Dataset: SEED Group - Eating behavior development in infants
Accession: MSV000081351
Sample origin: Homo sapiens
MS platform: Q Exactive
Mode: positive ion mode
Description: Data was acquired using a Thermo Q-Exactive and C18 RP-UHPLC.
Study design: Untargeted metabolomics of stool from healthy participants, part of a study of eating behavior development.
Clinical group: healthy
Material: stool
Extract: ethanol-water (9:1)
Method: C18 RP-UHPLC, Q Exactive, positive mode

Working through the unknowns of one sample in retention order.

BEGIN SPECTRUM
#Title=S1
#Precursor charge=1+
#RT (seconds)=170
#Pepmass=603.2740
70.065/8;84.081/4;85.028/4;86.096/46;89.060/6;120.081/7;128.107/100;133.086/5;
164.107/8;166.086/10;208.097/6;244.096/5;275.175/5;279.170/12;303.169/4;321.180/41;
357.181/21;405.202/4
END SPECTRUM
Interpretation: Mass differences fit C12H20O10 to 279.170. Fragments with one fitting formula: 164.107 C10H14NO+, 128.107 C7H14NO+, 120.081 C8H10N+, 89.060 C4H9O2+, 86.096 C5H12N+, 70.065 C4H8N+. Commonly read as 86.096 (leucine or isoleucine immonium), though other structures fit. No confident formula. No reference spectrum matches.

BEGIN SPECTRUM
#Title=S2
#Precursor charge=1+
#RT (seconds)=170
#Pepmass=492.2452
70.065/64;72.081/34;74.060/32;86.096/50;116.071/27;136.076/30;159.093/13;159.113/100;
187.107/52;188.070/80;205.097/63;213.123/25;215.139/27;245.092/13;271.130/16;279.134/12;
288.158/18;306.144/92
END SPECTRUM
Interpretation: Likely formula C23H33N5O7 ([M+H]+, ion C23H34N5O7+). Confidence 0.78.
Peaks:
- m/z 70.065 C4H8N+
- m/z 72.081 C4H10N+
- m/z 74.060 C3H8NO+
- m/z 86.096 C5H12N+
- m/z 116.071 C5H10NO2+
- m/z 136.076 C8H10NO+
- m/z 159.113 C7H15N2O2+
- m/z 187.107 C8H15N2O3+
- m/z 188.070 C11H10NO2+
- m/z 205.097 C11H13N2O2+
- m/z 213.123 C10H17N2O3+
- m/z 215.139 C10H19N2O3+
- m/z 245.092 C13H13N2O3+
- m/z 271.130 C12H19N2O5+
- m/z 279.134 C14H19N2O4+
- m/z 306.144 C15H20N3O4+
Ranked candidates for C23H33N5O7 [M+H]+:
- CC(C)C(NC(=O)C(N)CO)C(=O)NC(C(=O)NC(Cc1c[nH]c2ccccc12)C(=O)O)C(C)O (in silico): 0.20
- none of these: 0.80

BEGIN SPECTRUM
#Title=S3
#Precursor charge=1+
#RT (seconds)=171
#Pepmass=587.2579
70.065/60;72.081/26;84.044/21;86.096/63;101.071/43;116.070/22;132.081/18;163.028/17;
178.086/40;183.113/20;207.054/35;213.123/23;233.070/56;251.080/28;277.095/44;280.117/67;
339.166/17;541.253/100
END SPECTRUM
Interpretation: Mass differences fit CH2O2 to 541.253. Fragments with one fitting formula: 132.081 C9H10N+, 116.070 C5H10NO2+, 101.071 C4H9N2O+, 86.096 C5H12N+, 84.044 C4H6NO+, 72.081 C4H10N+, 70.065 C4H8N+. Commonly read as 86.096 (leucine or isoleucine immonium), 84.044 (glutamate or glutamine fragment), 70.065 (proline immonium), though other structures fit. No confident formula. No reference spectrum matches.

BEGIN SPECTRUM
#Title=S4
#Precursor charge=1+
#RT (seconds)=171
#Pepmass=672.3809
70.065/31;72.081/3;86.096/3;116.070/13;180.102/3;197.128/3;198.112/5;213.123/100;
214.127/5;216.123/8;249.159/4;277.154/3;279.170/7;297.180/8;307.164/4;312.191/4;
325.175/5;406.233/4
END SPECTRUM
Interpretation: Fragments with one fitting formula: 116.070 C5H10NO2+, 70.065 C4H8N+. Commonly read as 70.065 (proline immonium), though other structures fit. No confident formula. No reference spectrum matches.

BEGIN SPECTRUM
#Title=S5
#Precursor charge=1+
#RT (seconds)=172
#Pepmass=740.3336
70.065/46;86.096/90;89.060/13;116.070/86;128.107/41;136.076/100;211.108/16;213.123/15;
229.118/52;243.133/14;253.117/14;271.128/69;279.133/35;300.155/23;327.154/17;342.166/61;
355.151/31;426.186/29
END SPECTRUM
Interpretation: Fragments with one fitting formula: 136.076 C8H10NO+, 116.070 C5H10NO2+, 89.060 C4H9O2+, 86.096 C5H12N+, 70.065 C4H8N+. Commonly read as 136.076 (tyrosine immonium), 86.096 (leucine or isoleucine immonium), 70.065 (proline immonium), though other structures fit. No confident formula. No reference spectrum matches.

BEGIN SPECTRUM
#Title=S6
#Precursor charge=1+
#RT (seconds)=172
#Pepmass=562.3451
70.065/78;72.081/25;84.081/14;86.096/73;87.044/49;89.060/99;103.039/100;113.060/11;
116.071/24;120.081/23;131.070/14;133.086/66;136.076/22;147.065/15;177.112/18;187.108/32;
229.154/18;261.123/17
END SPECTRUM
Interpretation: Tentative composition C24H52NO13+. A better scan would help confirm this. Confidence 0.83.
Peaks:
- m/z 87.044 C4H7O2+
- m/z 89.060 C4H9O2+
- m/z 103.039 C4H7O3+
- m/z 113.060 C6H9O2+
- m/z 131.070 C6H11O3+
- m/z 133.086 C6H13O3+
- m/z 147.065 C6H11O4+
- m/z 177.112 C8H17O4+

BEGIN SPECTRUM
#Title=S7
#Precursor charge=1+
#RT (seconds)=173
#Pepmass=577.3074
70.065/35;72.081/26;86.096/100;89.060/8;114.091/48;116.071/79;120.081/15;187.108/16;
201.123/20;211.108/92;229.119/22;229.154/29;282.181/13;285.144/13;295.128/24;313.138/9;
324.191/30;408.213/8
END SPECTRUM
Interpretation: Fragments with one fitting formula: 120.081 C8H10N+, 116.071 C5H10NO2+, 114.091 C6H12NO+, 89.060 C4H9O2+, 86.096 C5H12N+, 72.081 C4H10N+, 70.065 C4H8N+. Commonly read as 86.096 (leucine or isoleucine immonium), 70.065 (proline immonium), though other structures fit. Candidate ion formulas, none certain: C25H45N4O11+, score 0.15. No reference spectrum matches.

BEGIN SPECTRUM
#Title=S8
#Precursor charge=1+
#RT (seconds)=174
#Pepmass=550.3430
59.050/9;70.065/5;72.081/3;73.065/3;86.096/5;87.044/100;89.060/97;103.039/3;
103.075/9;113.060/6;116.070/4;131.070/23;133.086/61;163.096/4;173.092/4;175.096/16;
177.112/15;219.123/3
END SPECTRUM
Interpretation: Likely formula C23H48O13 ([M+NH4]+, ion C23H52NO13+). Confidence 0.88.
Peaks:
- m/z 59.050 C3H7O+
- m/z 87.044 C4H7O2+
- m/z 89.060 C4H9O2+
- m/z 103.075 C5H11O2+
- m/z 113.060 C6H9O2+
- m/z 131.070 C6H11O3+
- m/z 133.086 C6H13O3+
- m/z 175.096 C8H15O4+
- m/z 177.112 C8H17O4+

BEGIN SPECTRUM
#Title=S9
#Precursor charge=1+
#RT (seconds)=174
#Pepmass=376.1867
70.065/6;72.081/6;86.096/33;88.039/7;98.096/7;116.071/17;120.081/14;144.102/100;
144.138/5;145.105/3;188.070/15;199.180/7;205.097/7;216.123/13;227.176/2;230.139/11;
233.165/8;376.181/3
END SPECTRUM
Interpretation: Tentative composition C19H26N3O5+. Confidence 0.51.
Peaks:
- m/z 70.065 C4H8N+
- m/z 72.081 C4H10N+
- m/z 86.096 C5H12N+
- m/z 88.039 C3H6NO2+
- m/z 98.096 C6H12N+
- m/z 116.071 C5H10NO2+
- m/z 120.081 C8H10N+
- m/z 144.102 C7H14NO2+
- m/z 144.138 C8H18NO+
- m/z 188.070 C11H10NO2+
- m/z 205.097 C11H13N2O2+
- m/z 216.123 C10H18NO4+
- m/z 230.139 C11H20NO4+
- m/z 233.165 C14H21N2O+

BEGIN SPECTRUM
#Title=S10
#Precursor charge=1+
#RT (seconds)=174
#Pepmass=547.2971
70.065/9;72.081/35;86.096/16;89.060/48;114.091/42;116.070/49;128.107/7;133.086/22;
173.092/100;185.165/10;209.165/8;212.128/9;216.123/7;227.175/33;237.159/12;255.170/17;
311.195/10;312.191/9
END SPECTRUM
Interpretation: Fragments with one fitting formula: 173.092 C7H13N2O3+, 116.070 C5H10NO2+, 114.091 C6H12NO+, 89.060 C4H9O2+, 86.096 C5H12N+, 72.081 C4H10N+, 70.065 C4H8N+. Commonly read as 89.060 (polyethylene glycol unit), 86.096 (leucine or isoleucine immonium), though other structures fit. Candidate ion formulas, none certain: C24H43N4O10+, score 0.16. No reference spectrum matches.

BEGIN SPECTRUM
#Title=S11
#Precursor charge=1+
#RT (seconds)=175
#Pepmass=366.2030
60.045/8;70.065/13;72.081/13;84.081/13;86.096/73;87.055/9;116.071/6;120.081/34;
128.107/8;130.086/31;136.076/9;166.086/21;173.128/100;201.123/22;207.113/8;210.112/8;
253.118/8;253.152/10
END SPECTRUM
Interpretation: [M+H]+ of C18H27N3O5; a weak lead is Ser-Leu-Phe, CC(C)CC(NC(=O)C(N)CO)C(=O)NC(Cc1ccccc1)C(=O)O or something close to it. Class: Polypeptides. Confidence 0.52.
Peaks:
- m/z 60.045 C2H6NO+
- m/z 70.065 C4H8N+
- m/z 72.081 C4H10N+
- m/z 84.081 C5H10N+
- m/z 86.096 C5H12N+
- m/z 87.055 C3H7N2O+
- m/z 116.071 C5H10NO2+
- m/z 120.081 C8H10N+
- m/z 128.107 C7H14NO+
- m/z 130.086 C6H12NO2+
- m/z 136.076 C8H10NO+
- m/z 166.086 C9H12NO2+
- m/z 173.128 C8H17N2O2+
- m/z 201.123 C9H17N2O3+
- m/z 207.113 C11H15N2O2+
- m/z 210.112 C11H16NO3+
- m/z 253.118 C12H17N2O4+
Ranked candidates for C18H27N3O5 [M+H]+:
- Ser-Leu-Phe, CC(C)CC(NC(=O)C(N)CO)C(=O)NC(Cc1ccccc1)C(=O)O: 0.26
- Ser-Ile-Phe, CCC(C)C(NC(=O)C(N)CO)C(=O)NC(Cc1ccccc1)C(=O)O: 0.07
- none of these: 0.67

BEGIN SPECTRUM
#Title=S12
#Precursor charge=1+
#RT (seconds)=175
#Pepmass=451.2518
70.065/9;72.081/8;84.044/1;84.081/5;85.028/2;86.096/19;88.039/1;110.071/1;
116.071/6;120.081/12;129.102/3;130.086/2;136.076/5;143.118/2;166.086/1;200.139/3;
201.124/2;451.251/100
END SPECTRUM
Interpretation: Fragments with one fitting formula: 143.118 C7H15N2O+, 136.076 C8H10NO+, 129.102 C6H13N2O+, 120.081 C8H10N+, 116.071 C5H10NO2+, 110.071 C5H8N3+, 88.039 C3H6NO2+, 86.096 C5H12N+, 85.028 C4H5O2+, 84.081 C5H10N+, 84.044 C4H6NO+, 72.081 C4H10N+, 70.065 C4H8N+. Commonly read as 136.076 (tyrosine immonium), 120.081 (phenylalanine immonium), 86.096 (leucine or isoleucine immonium), though other structures fit. No confident formula. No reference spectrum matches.

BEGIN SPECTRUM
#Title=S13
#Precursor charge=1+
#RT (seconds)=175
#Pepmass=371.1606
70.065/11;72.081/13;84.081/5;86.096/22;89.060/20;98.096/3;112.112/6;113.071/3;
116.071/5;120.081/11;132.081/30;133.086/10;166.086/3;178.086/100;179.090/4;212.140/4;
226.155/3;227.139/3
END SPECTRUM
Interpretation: Fragments with one fitting formula: 132.081 C9H10N+, 120.081 C8H10N+, 112.112 C7H14N+, 89.060 C4H9O2+, 86.096 C5H12N+, 84.081 C5H10N+, 72.081 C4H10N+, 70.065 C4H8N+. Commonly read as 89.060 (polyethylene glycol unit), 86.096 (leucine or isoleucine immonium), though other structures fit. Candidate ion formulas, none certain: C20H23N2O5+, score 0.46. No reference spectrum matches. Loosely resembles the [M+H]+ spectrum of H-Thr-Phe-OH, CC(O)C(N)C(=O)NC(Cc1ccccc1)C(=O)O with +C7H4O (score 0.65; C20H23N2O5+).

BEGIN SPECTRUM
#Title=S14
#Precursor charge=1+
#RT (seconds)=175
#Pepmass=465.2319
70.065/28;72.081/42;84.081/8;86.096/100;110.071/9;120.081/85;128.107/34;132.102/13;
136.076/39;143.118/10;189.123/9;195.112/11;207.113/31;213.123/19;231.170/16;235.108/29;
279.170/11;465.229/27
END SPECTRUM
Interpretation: Fragments with one fitting formula: 143.118 C7H15N2O+, 136.076 C8H10NO+, 132.102 C6H14NO2+, 128.107 C7H14NO+, 120.081 C8H10N+, 110.071 C5H8N3+, 86.096 C5H12N+, 84.081 C5H10N+, 72.081 C4H10N+, 70.065 C4H8N+. Commonly read as 136.076 (tyrosine immonium), 120.081 (phenylalanine immonium), 86.096 (leucine or isoleucine immonium), though other structures fit. No confident formula. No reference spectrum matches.

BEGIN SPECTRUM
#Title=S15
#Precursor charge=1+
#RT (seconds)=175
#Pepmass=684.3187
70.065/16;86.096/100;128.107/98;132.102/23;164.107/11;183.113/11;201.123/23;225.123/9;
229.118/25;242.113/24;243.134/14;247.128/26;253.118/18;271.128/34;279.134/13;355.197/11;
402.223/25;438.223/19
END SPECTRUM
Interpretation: Candidate ion formulas, none certain: C28H50N3O16+, score 0.68. The first would be C28H49N3O16 as [M+H]+. Assuming C28H50N3O16+: assigned ions: 402.223 C18H32N3O7+, 355.197 C15H31O9+, 279.134 C14H19N2O4+, 271.128 C12H19N2O5+, 253.118 C12H17N2O4+, 247.128 C10H19N2O5+, 243.134 C11H19N2O4+, 242.113 C10H16N3O4+, 229.118 C10H17N2O4+, 225.123 C11H17N2O3+, 201.123 C9H17N2O3+, 183.113 C9H15N2O2+, 164.107 C10H14NO+, 132.102 C6H14NO2+, 128.107 C7H14NO+, 86.096 C5H12N+, 70.065 C4H8N+. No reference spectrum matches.

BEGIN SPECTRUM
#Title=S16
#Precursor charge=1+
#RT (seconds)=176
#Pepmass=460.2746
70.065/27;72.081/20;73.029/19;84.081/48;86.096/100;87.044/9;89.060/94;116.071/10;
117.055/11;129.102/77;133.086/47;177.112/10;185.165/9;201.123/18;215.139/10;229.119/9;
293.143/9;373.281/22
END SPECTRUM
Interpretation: Tentative composition C19H42NO11+. Confidence 0.81.
Peaks:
- m/z 73.029 C3H5O2+
- m/z 87.044 C4H7O2+
- m/z 89.060 C4H9O2+
- m/z 117.055 C5H9O3+
- m/z 133.086 C6H13O3+
- m/z 177.112 C8H17O4+

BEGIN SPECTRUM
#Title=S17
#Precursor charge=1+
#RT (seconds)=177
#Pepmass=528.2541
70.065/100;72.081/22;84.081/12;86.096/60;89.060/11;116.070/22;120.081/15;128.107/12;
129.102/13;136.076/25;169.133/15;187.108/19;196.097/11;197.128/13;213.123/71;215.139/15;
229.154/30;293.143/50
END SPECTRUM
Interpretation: Tentative composition C24H38N3O10+. A better scan would help confirm this. Confidence 0.68.
Peaks:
- m/z 70.065 C4H8N+
- m/z 72.081 C4H10N+
- m/z 84.081 C5H10N+
- m/z 86.096 C5H12N+
- m/z 89.060 C4H9O2+
- m/z 116.070 C5H10NO2+
- m/z 120.081 C8H10N+
- m/z 128.107 C7H14NO+
- m/z 129.102 C6H13N2O+
- m/z 136.076 C8H10NO+
- m/z 169.133 C9H17N2O+
- m/z 187.108 C8H15N2O3+
- m/z 196.097 C10H14NO3+
- m/z 197.128 C10H17N2O2+
- m/z 213.123 C10H17N2O3+
- m/z 215.139 C10H19N2O3+
- m/z 229.154 C11H21N2O3+

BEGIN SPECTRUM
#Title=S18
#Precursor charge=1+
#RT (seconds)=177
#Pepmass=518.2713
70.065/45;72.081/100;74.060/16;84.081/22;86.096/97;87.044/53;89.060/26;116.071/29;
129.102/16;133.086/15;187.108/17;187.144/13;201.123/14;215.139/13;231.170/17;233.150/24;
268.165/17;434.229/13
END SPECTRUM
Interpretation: Tentative composition C28H40NO8+. This spectrum alone may not be enough to confirm it. Confidence 0.56.
Peaks:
- m/z 70.065 C4H8N+
- m/z 72.081 C4H10N+
- m/z 74.060 C3H8NO+
- m/z 84.081 C5H10N+
- m/z 86.096 C5H12N+
- m/z 87.044 C4H7O2+
- m/z 116.071 C5H10NO2+
- m/z 434.229 C24H34O7+•
Ranked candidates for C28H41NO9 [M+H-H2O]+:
- Thailanstatin A, CC(=O)OC(C)C=CC(=O)NC1CC(C)C(CC=C(C)C=CC2OC(CC(=O)O)CC3(CO3)C2O)OC1C: 0.20
- CC(=O)OC(C)C=CC(=O)NC1CC(C)C(CC=C(C)C=CC2CC3(CO3)CC(O)(CC(=O)O)O2)OC1C: 0.03
- none of these: 0.77

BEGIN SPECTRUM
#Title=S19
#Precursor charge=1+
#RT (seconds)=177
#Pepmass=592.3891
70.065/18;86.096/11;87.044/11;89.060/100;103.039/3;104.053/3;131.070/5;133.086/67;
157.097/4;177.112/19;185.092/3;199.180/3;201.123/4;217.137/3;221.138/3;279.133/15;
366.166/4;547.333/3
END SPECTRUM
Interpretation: Likely formula C26H54O13 ([M+NH4]+, ion C26H58NO13+). Class: Organooxygen compounds. Confidence 0.79.
Peaks:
- m/z 87.044 C4H7O2+
- m/z 89.060 C4H9O2+
- m/z 131.070 C6H11O3+
- m/z 133.086 C6H13O3+
- m/z 177.112 C8H17O4+
Ranked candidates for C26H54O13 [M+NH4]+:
- CCOCCOCCOCCOCCOCCOCCOCCOCCOCCOCCOCCOCCO: 0.16
- OCCOCCOCCOCCOCCOCCCCOCCOCCOCCOCCOCCOCCO: 0.09
- none of these: 0.75

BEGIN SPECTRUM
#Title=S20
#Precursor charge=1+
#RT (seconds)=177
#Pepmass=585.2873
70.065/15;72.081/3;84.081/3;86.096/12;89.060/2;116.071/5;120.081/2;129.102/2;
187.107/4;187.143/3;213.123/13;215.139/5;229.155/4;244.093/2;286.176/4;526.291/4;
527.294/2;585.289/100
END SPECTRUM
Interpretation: Fragments with one fitting formula: 129.102 C6H13N2O+, 120.081 C8H10N+, 116.071 C5H10NO2+, 89.060 C4H9O2+, 86.096 C5H12N+, 84.081 C5H10N+, 72.081 C4H10N+, 70.065 C4H8N+. Commonly read as 89.060 (polyethylene glycol unit), 86.096 (leucine or isoleucine immonium), 84.081 (lysine or pipecolate immonium), though other structures fit. No confident formula. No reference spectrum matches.

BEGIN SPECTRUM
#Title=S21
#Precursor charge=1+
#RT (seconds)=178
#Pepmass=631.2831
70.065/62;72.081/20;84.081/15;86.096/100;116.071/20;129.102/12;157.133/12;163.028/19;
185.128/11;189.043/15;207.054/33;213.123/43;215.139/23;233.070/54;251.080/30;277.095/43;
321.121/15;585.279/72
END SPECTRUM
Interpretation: Mass differences fit CH2O2 to 585.279. Fragments with one fitting formula: 116.071 C5H10NO2+, 86.096 C5H12N+, 84.081 C5H10N+, 72.081 C4H10N+, 70.065 C4H8N+. Commonly read as 86.096 (leucine or isoleucine immonium), 84.081 (lysine or pipecolate immonium), 70.065 (proline immonium), though other structures fit. No confident formula. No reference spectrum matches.

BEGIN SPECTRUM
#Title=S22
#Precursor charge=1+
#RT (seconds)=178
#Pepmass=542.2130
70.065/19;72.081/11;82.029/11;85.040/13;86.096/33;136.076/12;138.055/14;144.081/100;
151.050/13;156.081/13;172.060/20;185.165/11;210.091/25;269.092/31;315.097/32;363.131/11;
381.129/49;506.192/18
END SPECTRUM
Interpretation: Tentative composition C27H32N3O9+. Confidence 0.66.
Peaks:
- m/z 70.065 C4H8N+
- m/z 72.081 C4H10N+
- m/z 82.029 C4H4NO+
- m/z 85.040 C3H5N2O+
- m/z 86.096 C5H12N+
- m/z 136.076 C8H10NO+
- m/z 138.055 C7H8NO2+
- m/z 144.081 C10H10N+
- m/z 151.050 C7H7N2O2+
- m/z 156.081 C11H10N+
- m/z 172.060 C7H10NO4+
- m/z 185.165 C10H21N2O+
- m/z 210.091 C14H12NO+
- m/z 269.092 C15H13N2O3+
- m/z 315.097 C16H15N2O5+
- m/z 363.131 C18H21NO7+•
- m/z 381.129 C17H21N2O8+
- m/z 506.192 C27H28N3O7+ (loss of 2 H2O)

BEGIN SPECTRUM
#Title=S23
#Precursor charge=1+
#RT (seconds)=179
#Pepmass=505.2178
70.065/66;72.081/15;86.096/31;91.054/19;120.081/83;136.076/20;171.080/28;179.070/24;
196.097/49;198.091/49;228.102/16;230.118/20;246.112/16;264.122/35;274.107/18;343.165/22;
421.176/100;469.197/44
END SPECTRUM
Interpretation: Mass differences fit 2 H2O to 469.197, C6H10O5 to 343.165. Candidate ion formulas, none certain: C25H33N2O9+, score 0.66. Assuming C25H33N2O9+: main product ions: 469.197 C25H29N2O7+, 421.176 C24H25N2O5+, 343.165 C19H23N2O4+, 274.107 C15H16NO4+, 264.122 C14H18NO4+, 246.112 C14H16NO3+, 230.118 C14H16NO2+, 228.102 C14H14NO2+, 198.091 C13H12NO+, 196.097 C10H14NO3+, 179.070 C10H11O3+, 171.080 C12H11O+, 136.076 C8H10NO+, 120.081 C8H10N+, 91.054 C7H7+, 86.096 C5H12N+, 72.081 C4H10N+, 70.065 C4H8N+. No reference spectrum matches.

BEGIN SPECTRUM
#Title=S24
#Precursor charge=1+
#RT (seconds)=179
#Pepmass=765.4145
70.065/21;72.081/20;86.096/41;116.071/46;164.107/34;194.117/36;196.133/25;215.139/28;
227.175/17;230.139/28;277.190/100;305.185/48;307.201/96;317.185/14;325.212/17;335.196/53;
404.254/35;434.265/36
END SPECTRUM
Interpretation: Fragments with one fitting formula: 164.107 C10H14NO+, 116.071 C5H10NO2+, 86.096 C5H12N+, 72.081 C4H10N+, 70.065 C4H8N+. Commonly read as 86.096 (leucine or isoleucine immonium), 70.065 (proline immonium), though other structures fit. No confident formula. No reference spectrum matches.

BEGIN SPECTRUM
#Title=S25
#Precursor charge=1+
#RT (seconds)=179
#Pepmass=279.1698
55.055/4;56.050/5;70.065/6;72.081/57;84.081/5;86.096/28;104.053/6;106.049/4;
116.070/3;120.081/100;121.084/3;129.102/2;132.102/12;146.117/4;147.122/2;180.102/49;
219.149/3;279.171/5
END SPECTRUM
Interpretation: [M+H]+ of C15H22N2O3; a weak lead is COC(=O)C(Cc1ccccc1)NC(=O)C(N)C(C)C or something close to it. Confidence 0.58.
Peaks:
- m/z 56.050 C3H6N+
- m/z 70.065 C4H8N+
- m/z 72.081 C4H10N+
- m/z 84.081 C5H10N+
- m/z 86.096 C5H12N+
- m/z 120.081 C8H10N+
- m/z 132.102 C6H14NO2+
- m/z 146.117 C7H16NO2+
- m/z 180.102 C10H14NO2+ (loss of C5H9NO)
- m/z 279.171 precursor
Ranked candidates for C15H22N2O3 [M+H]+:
- COC(=O)C(Cc1ccccc1)NC(=O)C(N)C(C)C: 0.58
- methyl 2-(2-aminopentanoylamino)-3-phenylpropanoate, CCCC(N)C(=O)NC(Cc1ccccc1)C(=O)OC: 0.08
- none of these: 0.34
